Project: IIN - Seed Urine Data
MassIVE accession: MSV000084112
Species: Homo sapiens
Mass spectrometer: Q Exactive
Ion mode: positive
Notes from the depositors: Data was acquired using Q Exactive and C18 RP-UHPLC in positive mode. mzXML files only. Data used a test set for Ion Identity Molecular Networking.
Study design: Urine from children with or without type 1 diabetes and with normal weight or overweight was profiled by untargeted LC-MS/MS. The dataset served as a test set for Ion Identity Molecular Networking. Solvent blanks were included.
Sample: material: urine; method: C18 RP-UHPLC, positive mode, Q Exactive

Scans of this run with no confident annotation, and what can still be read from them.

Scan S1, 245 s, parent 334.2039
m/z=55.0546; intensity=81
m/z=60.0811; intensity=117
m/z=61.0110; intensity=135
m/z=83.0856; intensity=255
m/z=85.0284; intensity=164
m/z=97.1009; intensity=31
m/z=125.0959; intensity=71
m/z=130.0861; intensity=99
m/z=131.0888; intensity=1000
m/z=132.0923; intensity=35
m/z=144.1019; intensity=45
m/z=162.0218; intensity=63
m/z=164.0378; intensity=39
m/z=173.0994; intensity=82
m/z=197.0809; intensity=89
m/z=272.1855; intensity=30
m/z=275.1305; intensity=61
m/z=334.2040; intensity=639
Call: Formula candidates: C16H32NO4S+ 0.75. If right, neutral C16H31NO4S, [M+H]+. Assuming C16H32NO4S+: peaks explained: 275.1305 C13H23O4S+, 173.0994 C9H17OS+, 162.0218 C5H8NO3S+, 144.1019 C7H14NO2+, 131.0888 C7H15S+, 130.0861 C6H12NO2+, 125.0959 C8H13O+, 85.0284 C4H5O2+, 83.0856 C6H11+, 61.0110 C2H5S+, 60.0811 C3H10N+, 55.0546 C4H7+.

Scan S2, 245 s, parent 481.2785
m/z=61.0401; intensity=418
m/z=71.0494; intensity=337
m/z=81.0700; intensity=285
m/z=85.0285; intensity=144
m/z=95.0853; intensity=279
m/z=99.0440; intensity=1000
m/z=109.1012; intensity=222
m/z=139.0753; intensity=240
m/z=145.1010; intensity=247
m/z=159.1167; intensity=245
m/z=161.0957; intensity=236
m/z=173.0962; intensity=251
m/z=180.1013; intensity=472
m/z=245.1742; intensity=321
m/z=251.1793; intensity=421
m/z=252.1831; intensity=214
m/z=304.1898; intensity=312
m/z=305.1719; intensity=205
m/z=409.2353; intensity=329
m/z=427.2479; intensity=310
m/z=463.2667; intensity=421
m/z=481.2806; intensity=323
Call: Precursor loses 3 H2O to 427.2479. Low-mass fragments fit 159.1167 C12H15+, 145.1010 C11H13+, 109.1012 C8H13+, 99.0440 C5H7O2+, 95.0853 C7H11+, 85.0285 C4H5O2+, 81.0700 C6H9+, 71.0494 C4H7O+. Formula candidates: C25H38N4NaO4+ 0.10.

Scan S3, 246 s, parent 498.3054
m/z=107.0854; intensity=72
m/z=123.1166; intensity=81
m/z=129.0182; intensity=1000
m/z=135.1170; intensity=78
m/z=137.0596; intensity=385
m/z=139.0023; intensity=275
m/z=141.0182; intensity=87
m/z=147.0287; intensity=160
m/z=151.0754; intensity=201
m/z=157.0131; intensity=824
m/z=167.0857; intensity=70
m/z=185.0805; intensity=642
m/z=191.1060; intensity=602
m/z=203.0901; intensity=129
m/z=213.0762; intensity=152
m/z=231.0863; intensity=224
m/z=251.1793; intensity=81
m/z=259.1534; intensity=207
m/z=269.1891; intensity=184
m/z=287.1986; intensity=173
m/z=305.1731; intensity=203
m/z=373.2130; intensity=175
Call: Best ion formula, uncertain: C26H44NO8+.
Peak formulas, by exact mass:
- 269.1891 = C19H25O+
- 259.1534 = C13H23O5+
- 251.1793 = C19H23+
- 231.0863 = C10H15O6+
- 213.0762 = C10H13O5+
- 191.1060 = C12H15O2+
- 185.0805 = C9H13O4+
- 167.0857 = C13H11+
- 157.0131 = C6H5O5+
- 151.0754 = C9H11O2+
- 147.0287 = C5H7O5+
- 141.0182 = C6H5O4+
- 137.0596 = C8H9O2+
- 135.1170 = C10H15+
- 129.0182 = C5H5O4+
- 123.1166 = C9H15+
- 107.0854 = C8H11+

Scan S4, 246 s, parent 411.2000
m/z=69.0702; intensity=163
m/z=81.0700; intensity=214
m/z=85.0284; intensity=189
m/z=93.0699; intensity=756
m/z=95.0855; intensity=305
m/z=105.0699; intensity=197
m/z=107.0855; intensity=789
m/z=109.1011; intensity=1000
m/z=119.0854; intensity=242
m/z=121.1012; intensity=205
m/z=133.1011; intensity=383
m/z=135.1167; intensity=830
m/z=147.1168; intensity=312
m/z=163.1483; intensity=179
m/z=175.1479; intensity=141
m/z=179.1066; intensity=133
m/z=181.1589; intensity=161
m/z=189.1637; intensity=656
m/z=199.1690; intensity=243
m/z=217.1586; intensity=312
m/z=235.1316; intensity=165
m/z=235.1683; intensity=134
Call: Best ion formula, uncertain: C21H31O8+.
Peak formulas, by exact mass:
- 235.1683 = C15H23O2+
- 217.1586 = C15H21O+
- 199.1690 = C12H23O2+
- 189.1637 = C14H21+
- 181.1589 = C12H21O+
- 179.1066 = C11H15O2+
- 175.1479 = C13H19+
- 163.1483 = C12H19+
- 147.1168 = C11H15+
- 135.1167 = C10H15+
- 133.1011 = C10H13+
- 121.1012 = C9H13+
- 119.0854 = C9H11+
- 109.1011 = C8H13+
- 107.0855 = C8H11+
- 105.0699 = C8H9+
- 95.0855 = C7H11+
- 93.0699 = C7H9+
- 85.0284 = C4H5O2+
- 81.0700 = C6H9+
- 69.0702 = C5H9+

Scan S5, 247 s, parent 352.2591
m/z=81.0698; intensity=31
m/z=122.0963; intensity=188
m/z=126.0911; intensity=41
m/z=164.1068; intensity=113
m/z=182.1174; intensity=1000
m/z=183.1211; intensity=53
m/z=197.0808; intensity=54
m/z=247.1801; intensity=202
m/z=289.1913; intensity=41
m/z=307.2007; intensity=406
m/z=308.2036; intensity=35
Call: Best ion formula, uncertain: C19H34N3O3+.
Peak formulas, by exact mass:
- 307.2007 = C17H27N2O3+ loss of C2H7N
- 289.1913 = C17H25N2O2+ loss of C2H9NO
- 247.1801 = C15H23N2O+
- 182.1174 = C10H16NO2+
- 164.1068 = C10H14NO+
- 126.0911 = C7H12NO+
- 122.0963 = C8H12N+

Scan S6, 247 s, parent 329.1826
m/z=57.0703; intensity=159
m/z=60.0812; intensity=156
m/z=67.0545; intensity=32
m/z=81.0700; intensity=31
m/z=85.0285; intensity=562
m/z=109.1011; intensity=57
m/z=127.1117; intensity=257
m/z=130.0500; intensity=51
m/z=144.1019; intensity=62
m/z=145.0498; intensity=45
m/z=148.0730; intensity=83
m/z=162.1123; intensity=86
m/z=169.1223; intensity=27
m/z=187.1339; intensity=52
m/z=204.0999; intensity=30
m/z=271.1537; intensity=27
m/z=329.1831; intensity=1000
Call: Low-mass fragments fit 162.1123 C7H16NO3+, 144.1019 C7H14NO2+, 130.0500 C5H8NO3+, 127.1117 C8H15O+, 109.1011 C8H13+, 85.0285 C4H5O2+, 81.0700 C6H9+, 67.0545 C5H7+, 60.0812 C3H10N+, 57.0703 C4H9+. Commonly read as 85.0285 (the acylcarnitine marker), though other structures fit.

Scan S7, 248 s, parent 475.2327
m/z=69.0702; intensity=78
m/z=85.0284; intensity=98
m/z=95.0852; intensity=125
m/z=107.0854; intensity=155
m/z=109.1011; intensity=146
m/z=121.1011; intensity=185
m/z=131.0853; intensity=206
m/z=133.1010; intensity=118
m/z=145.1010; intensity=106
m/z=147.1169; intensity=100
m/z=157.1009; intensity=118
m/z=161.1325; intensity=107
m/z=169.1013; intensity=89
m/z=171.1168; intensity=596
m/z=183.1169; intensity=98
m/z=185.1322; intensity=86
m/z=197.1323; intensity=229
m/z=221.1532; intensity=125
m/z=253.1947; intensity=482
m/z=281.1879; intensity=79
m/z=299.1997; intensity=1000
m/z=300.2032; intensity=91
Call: Ion C26H35O8+, likely [M+H]+ of C26H34O8; structure open.
Peak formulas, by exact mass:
- 299.1997 = C20H27O2+
- 253.1947 = C19H25+
- 221.1532 = C14H21O2+
- 197.1323 = C15H17+
- 185.1322 = C14H17+
- 183.1169 = C14H15+
- 171.1168 = C13H15+
- 169.1013 = C13H13+
- 161.1325 = C12H17+
- 157.1009 = C12H13+
- 147.1169 = C11H15+
- 145.1010 = C11H13+
- 133.1010 = C10H13+
- 131.0853 = C10H11+
- 121.1011 = C9H13+
- 109.1011 = C8H13+
- 107.0854 = C8H11+
- 95.0852 = C7H11+
- 85.0284 = C4H5O2+
- 69.0702 = C5H9+

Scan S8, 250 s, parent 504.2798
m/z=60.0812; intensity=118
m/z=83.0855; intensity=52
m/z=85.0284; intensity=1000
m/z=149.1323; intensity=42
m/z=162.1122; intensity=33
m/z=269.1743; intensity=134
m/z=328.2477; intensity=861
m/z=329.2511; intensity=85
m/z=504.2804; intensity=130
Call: Best ion formula, uncertain: C24H42NO10+. A better scan would help confirm this.
Peak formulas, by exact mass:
- 504.2804 = C24H42NO10+ (precursor)
- 328.2477 = C18H34NO4+
- 269.1743 = C15H25O4+
- 149.1323 = C11H17+
- 85.0284 = C4H5O2+
- 83.0855 = C6H11+
- 60.0812 = C3H10N+
